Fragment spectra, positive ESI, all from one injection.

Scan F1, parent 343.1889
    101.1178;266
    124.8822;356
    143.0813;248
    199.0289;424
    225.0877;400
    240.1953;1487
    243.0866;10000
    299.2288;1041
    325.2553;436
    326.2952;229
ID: Composition C14H32O7P+; not identified further. A better scan would help confirm this. Some main peaks are unassigned, so the spectrum may be mixed. RT = 6.7 min

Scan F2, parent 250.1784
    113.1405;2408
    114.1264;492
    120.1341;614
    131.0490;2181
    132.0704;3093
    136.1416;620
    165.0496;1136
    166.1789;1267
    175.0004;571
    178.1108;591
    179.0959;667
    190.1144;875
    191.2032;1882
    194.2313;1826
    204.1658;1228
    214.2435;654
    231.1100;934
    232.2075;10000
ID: Best ion formula, uncertain: C13H25NNaO2+. Another ion of the same compound would help confirm this. Some main peaks are unassigned, so the spectrum may be mixed. RT = 6.8 min

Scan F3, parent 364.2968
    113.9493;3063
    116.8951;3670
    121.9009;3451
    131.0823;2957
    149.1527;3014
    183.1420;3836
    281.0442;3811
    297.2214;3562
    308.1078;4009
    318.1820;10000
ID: Best ion formula, uncertain: C21H38N3O2+. A better scan would help confirm this. RT = 6.8 min

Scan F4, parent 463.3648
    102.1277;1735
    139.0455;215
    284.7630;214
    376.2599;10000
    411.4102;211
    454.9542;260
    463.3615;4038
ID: Ranked ion formulas (unconfirmed): C26H47N4O3+ (score 0.32, explains 66%). Fragments with one fitting formula: 102.1277 C6H16N+. RT = 7.0 min

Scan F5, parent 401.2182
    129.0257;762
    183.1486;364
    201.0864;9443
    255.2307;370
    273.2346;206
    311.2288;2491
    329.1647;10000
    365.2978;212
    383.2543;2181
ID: Composition C20H33O8+; not identified further. A better scan would help confirm this. Some main peaks are unassigned, so the spectrum may be mixed. RT = 7.1 min

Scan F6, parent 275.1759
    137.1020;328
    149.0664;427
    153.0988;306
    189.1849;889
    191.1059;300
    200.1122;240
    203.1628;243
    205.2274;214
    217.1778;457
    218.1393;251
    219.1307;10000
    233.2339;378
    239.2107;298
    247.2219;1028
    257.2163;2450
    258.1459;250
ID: Best ion formula, uncertain: C16H23N2O2+. A better scan would help confirm this. Some main peaks are unassigned, so the spectrum may be mixed. RT = 7.4 min

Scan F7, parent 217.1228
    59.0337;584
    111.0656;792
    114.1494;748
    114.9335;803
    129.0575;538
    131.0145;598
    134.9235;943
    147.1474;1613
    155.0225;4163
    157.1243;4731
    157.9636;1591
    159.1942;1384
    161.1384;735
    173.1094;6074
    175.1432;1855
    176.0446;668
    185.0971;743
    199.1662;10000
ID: Composition C14H17O2+; not identified further. A better scan would help confirm this. Some main peaks are unassigned, so the spectrum may be mixed. RT = 7.7 min

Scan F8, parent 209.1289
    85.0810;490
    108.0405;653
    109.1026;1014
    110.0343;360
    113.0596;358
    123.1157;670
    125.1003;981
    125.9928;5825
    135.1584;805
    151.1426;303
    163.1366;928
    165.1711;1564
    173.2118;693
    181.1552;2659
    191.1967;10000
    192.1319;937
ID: Best ion formula, uncertain: C11H17N2O2+. Some main peaks are unassigned, so the spectrum may be mixed. RT = 7.9 min

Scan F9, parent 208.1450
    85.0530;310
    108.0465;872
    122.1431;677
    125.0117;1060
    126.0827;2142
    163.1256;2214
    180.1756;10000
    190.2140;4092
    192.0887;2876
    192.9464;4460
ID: Best ion formula, uncertain: C11H18N3O+. A better scan would help confirm this. Some main peaks are unassigned, so the spectrum may be mixed. RT = 7.9 min

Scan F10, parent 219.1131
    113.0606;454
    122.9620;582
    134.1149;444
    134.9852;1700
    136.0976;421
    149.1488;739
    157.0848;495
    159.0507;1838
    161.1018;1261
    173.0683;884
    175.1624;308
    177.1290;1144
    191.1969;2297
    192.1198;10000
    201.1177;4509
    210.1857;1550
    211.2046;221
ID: Best ion formula, uncertain: C12H15N2O2+. A better scan would help confirm this. Some main peaks are unassigned, so the spectrum may be mixed. RT = 8.0 min

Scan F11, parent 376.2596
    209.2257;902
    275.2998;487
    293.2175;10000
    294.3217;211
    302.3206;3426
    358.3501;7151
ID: Best ion formula, uncertain: C21H34N3O3+. Another ion of the same compound would help confirm this. RT = 8.1 min

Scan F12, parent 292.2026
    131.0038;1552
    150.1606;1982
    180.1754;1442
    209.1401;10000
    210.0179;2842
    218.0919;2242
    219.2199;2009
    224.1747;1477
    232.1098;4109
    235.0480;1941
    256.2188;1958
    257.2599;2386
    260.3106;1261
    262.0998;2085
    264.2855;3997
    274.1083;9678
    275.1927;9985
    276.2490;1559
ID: Composition C16H26N3O2+; not identified further. A better scan would help confirm this. Some main peaks are unassigned, so the spectrum may be mixed. RT = 8.3 min

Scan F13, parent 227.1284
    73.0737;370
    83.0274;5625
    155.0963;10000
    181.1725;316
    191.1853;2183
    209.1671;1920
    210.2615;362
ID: Best ion formula, uncertain: C12H19O4+. A better scan would help confirm this. Some main peaks are unassigned, so the spectrum may be mixed. RT = 8.4 min

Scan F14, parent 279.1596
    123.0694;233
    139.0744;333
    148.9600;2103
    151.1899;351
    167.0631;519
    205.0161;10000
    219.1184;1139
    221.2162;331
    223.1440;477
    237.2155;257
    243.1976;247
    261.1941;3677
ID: Composition C16H23O4+; not identified further. A better scan would help confirm this. Some main peaks are unassigned, so the spectrum may be mixed. RT = 8.4 min

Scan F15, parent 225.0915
    105.0335;601 <C7H5O+>
    165.0702;1885 <C13H9+ (loss of C2H4O2)>
    166.9577;1124
    197.0966;10000 <C14H13O+ (loss of CO)>
    225.0916;9131 <precursor>
ID: [M+H-H2O]+ of C15H14O3; best candidate, uncertain: methyl 2-hydroxy-2,2-diphenylacetate, COC(=O)C(O)(c1ccccc1)c1ccccc1. RT = 8.6 min.
Ranked candidates for C15H14O3 [M+H-H2O]+: methyl 2-hydroxy-2,2-diphenylacetate, COC(=O)C(O)(c1ccccc1)c1ccccc1 0.51 | none of these 0.49

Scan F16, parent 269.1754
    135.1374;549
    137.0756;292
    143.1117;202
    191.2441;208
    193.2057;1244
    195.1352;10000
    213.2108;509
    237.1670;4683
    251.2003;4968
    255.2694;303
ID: Composition C15H25O4+; not identified further. A better scan would help confirm this. Some main peaks are unassigned, so the spectrum may be mixed. RT = 8.6 min

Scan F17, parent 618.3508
    101.0597;450 <C5H9O2+>
    111.0442;1910 <C6H7O2+>
    129.0549;2466 <C6H9O3+>
    147.0654;404 <C6H11O4+>
    183.1019;2705 <C10H15O3+>
    201.1127;10000 <C10H17O4+>
    255.1597;1371 <C14H23O4+>
    273.1714;266
    311.1495;629 <C16H23O6+>
    329.1601;1742 <C16H25O7+>
    383.2073;770 <C20H31O7+>
    401.2180;3987 <C20H33O8+>
    511.2546;319
    529.2647;381
    601.3223;912 <C30H49O12+ (loss of NH3)>
ID: Likely (AA-BD)3 cyclic, O=C1CCCCC(=O)OCCCCOC(=O)CCCCC(=O)OCCCCOC(=O)CCCCC(=O)OCCCCO1 (C30H48O12, [M+NH4]+). Class: Carboxylic acids and derivatives. RT = 8.8 min.
Ranked candidates for C30H48O12 [M+NH4]+: (AA-BD)3 cyclic, O=C1CCCCC(=O)OCCCCOC(=O)CCCCC(=O)OCCCCOC(=O)CCCCC(=O)OCCCCO1 0.82 | none of these 0.18

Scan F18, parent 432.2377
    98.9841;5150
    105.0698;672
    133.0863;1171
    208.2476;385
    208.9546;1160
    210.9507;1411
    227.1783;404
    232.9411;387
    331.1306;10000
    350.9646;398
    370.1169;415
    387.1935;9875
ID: Fragments with one fitting formula: 133.0863 C6H13O3+, 105.0698 C8H9+. RT = 8.9 min

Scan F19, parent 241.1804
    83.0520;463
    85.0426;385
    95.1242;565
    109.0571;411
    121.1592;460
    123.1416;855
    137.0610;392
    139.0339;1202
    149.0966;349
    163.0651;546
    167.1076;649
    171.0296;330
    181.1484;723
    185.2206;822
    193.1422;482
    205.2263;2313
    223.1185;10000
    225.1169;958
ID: Composition C14H25O3+; not identified further. A better scan would help confirm this. Some main peaks are unassigned, so the spectrum may be mixed. RT = 9.0 min

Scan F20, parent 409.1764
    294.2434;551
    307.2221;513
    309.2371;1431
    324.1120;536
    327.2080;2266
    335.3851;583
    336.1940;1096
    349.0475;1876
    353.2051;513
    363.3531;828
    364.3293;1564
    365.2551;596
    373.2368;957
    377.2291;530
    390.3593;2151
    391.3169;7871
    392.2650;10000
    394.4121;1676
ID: Best ion formula, uncertain: C23H25N2O5+. Some main peaks are unassigned, so the spectrum may be mixed. RT = 9.1 min

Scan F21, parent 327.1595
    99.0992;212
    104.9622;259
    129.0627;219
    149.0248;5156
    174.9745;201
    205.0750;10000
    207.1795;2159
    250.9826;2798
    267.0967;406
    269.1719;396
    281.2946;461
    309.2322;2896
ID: Composition C20H23O4+; not identified further. A better scan would help confirm this. Some main peaks are unassigned, so the spectrum may be mixed. RT = 9.1 min

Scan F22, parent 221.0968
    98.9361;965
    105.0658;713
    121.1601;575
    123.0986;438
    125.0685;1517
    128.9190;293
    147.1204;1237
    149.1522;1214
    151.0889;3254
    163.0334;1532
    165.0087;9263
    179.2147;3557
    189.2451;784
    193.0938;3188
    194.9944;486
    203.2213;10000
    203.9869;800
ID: Composition C16H13O+; not identified further. A better scan would help confirm this. Some main peaks are unassigned, so the spectrum may be mixed. RT = 9.3 min

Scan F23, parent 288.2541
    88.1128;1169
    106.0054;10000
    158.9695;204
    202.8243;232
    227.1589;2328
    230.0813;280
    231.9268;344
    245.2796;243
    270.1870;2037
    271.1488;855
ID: Best ion formula, uncertain: C16H34NO3+. RT = 9.4 min

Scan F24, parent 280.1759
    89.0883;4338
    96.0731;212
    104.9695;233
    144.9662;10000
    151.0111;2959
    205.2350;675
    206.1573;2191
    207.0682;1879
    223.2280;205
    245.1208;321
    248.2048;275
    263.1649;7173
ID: Best ion formula, uncertain: C12H26NO6+. Another ion of the same compound would help confirm this. Some main peaks are unassigned, so the spectrum may be mixed. RT = 9.5 min

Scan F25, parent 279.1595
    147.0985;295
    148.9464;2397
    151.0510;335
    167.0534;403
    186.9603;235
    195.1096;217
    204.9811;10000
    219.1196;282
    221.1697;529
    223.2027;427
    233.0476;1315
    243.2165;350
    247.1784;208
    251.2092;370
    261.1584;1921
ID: Composition C16H23O4+; not identified further. A better scan would help confirm this. Some main peaks are unassigned, so the spectrum may be mixed. RT = 9.5 min

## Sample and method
Sample origin: Homo sapiens
Instrument: LTQ Orbitrap Velos
Time: 12 h
Method: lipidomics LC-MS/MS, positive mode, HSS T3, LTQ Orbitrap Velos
Treatment: icMERS-CoV infection
Material: primary lung fibroblasts
Study: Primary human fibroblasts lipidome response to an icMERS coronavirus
